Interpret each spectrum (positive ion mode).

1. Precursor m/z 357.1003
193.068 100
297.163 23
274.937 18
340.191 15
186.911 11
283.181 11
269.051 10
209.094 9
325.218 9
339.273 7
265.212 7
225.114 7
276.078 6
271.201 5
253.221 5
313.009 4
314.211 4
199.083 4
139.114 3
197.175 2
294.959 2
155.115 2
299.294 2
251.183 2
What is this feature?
Ranked ion formulas (unconfirmed): C17H17N4O3S+, score 0.18. Retention 164 s.

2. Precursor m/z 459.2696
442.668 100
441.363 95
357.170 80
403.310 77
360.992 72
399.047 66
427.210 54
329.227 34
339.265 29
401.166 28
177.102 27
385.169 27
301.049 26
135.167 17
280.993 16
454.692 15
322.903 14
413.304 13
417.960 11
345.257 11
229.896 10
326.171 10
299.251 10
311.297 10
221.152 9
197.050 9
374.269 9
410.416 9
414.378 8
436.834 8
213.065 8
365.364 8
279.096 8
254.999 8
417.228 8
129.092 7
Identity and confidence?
Tentative composition C22H39N2O8+. Another ion of the same compound would help confirm this. Some main peaks are unassigned, so the spectrum may be mixed. Retention 207 s.

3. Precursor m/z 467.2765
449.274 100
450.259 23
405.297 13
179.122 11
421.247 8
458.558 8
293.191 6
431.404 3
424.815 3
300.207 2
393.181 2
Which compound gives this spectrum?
Composition C27H40NaO5+; not identified further. Another ion of the same compound would help confirm this. Some main peaks are unassigned, so the spectrum may be mixed. Retention 220 s.

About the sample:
Source: Homo sapiens
MS platform: LTQ Velos ETD
Material: blood plasma
Clinical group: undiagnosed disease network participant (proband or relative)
Method: LC-MS/MS lipidomics, positive mode
Dataset: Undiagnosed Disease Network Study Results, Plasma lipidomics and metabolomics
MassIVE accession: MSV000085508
